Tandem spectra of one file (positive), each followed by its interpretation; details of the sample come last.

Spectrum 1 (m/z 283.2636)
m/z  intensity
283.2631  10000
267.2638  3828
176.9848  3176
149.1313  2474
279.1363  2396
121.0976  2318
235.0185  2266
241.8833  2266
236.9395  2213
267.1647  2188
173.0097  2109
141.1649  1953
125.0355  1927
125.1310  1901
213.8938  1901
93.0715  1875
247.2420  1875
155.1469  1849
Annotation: The ion is C18H35O2+. Some main peaks are unassigned, so the spectrum may be mixed. RT = 6.6 min

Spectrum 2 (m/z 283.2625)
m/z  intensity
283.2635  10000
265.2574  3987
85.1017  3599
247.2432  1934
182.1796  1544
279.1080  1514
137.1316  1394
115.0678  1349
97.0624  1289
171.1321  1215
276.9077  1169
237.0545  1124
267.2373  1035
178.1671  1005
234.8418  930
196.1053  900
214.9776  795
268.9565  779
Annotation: Ion C18H35O2+, likely [M+H]+ of C18H34O2; structure open. RT = 6.7 min

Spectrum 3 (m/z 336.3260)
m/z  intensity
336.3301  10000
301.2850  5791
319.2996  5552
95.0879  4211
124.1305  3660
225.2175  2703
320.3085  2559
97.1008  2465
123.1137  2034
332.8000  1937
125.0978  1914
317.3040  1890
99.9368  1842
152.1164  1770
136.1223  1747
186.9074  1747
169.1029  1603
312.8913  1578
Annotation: Losses from the precursor: NH3 to 319.2996. Formula: undetermined. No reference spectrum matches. RT = 6.7 min

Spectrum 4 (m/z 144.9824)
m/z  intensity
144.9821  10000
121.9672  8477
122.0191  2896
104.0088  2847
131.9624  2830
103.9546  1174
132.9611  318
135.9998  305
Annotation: Reads as iron adduct ion (FeC3H7NO2+). A better scan would help confirm this. RT = 6.7 min

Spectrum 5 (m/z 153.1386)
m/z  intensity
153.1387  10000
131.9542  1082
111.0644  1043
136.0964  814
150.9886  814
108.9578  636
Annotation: Best ion formula, uncertain: C9H17N2+. RT = 6.8 min

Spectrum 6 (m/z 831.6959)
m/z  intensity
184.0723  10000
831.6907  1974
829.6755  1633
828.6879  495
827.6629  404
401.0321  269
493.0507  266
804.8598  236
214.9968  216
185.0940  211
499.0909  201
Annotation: Ion C47H96N2O7P+, likely [M+H]+ of C47H95N2O7P; structure open. RT = 6.9 min.
Annotated peaks: 184.0723 = C5H15NO4P+; 831.6907 = C47H96N2O7P+ (precursor)

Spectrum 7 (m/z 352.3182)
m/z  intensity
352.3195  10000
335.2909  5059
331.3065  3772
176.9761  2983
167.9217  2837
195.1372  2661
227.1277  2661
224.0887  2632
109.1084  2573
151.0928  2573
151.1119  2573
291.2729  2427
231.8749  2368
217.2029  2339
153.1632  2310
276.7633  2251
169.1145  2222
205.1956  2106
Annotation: Losses from the precursor: NH3 to 335.2909. Formula: undetermined. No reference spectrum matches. RT = 6.9 min

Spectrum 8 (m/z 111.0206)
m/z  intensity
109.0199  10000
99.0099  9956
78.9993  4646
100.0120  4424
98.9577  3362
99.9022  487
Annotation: Best ion formula, uncertain: C2H8O3P+. A better scan would help confirm this. Some main peaks are unassigned, so the spectrum may be mixed. RT = 6.9 min

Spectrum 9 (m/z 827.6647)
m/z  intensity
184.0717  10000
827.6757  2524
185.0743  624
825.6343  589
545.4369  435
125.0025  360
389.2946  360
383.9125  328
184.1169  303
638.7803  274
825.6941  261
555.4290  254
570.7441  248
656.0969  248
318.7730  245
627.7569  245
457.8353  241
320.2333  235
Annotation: Best ion formula, uncertain: C47H92N2O7P+. RT = 6.9 min.
Annotated peaks: 184.0717 = C9H12O4+•

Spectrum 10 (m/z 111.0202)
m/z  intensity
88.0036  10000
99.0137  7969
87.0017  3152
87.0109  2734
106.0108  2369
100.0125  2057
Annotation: Best ion formula, uncertain: C2H8O3P+. A better scan would help confirm this. Some main peaks are unassigned, so the spectrum may be mixed. RT = 7.0 min

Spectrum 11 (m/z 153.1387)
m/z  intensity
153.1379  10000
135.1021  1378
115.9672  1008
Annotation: Best ion formula, uncertain: C9H17N2+. RT = 7.0 min

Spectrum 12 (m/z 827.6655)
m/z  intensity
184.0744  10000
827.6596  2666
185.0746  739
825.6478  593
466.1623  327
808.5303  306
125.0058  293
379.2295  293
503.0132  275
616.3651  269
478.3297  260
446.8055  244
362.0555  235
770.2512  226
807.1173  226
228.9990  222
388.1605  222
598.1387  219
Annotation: Best ion formula, uncertain: C47H92N2O7P+. RT = 7.0 min

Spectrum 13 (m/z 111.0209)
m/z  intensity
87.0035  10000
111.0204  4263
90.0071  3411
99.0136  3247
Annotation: Best ion formula, uncertain: C2H8O3P+. A better scan would help confirm this. Some main peaks are unassigned, so the spectrum may be mixed. RT = 7.0 min

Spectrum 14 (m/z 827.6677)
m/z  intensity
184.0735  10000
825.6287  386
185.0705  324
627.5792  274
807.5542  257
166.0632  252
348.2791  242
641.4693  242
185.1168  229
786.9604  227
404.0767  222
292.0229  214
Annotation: Best ion formula, uncertain: C47H92N2O7P+. RT = 7.0 min.
Annotated peaks: 184.0735 = C5H15NO4P+

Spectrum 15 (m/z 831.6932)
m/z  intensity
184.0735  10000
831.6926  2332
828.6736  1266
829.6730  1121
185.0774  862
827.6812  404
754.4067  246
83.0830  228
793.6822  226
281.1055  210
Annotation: Best ion formula, uncertain: C47H96N2O7P+. RT = 7.0 min.
Annotated peaks: 184.0735 = C5H15NO4P+; 831.6926 = C47H96N2O7P+ (precursor)

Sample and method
Acquired on: maXis
Method: C18 reverse phase, ESI positive, maXis
Run type: blank
Title: Children Saliva
Accession: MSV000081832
